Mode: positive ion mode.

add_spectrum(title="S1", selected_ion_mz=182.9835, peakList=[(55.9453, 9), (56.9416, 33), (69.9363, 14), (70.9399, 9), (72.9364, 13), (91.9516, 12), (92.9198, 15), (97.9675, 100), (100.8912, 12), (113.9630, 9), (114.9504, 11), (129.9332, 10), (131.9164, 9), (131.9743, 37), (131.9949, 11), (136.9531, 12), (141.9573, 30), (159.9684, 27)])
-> Likely inorganic or metal-containing ion. Confidence 0.65. Elutes at 1658 s.

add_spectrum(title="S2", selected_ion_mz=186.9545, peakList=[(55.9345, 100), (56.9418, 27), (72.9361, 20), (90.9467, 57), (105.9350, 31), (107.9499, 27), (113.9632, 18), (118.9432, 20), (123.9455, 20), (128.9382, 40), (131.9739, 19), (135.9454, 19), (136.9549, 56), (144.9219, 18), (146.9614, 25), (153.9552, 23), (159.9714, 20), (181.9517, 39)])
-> Likely inorganic or metal-containing ion. Confidence 0.80. Elutes at 1656 s.

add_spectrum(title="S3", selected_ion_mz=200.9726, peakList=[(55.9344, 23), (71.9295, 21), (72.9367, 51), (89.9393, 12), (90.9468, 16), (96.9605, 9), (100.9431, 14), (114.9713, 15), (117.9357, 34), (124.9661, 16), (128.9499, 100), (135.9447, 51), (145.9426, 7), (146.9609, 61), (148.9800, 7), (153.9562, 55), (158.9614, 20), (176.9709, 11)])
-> Likely inorganic or metal-containing ion. Confidence 0.80. Elutes at 1658 s.

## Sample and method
Organism: Nepenthes x ventrata
Mass spectrometer: Bruker Daltonics maXis series
Study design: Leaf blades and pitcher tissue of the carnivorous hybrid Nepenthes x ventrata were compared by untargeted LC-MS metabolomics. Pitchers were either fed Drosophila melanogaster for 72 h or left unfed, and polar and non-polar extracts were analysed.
Treatment: untreated (no prey)
Extract: polar (methanol buffer)
Material: pitcher tissue
Time: 72 h
Method: concentrated injection, positive mode
Study: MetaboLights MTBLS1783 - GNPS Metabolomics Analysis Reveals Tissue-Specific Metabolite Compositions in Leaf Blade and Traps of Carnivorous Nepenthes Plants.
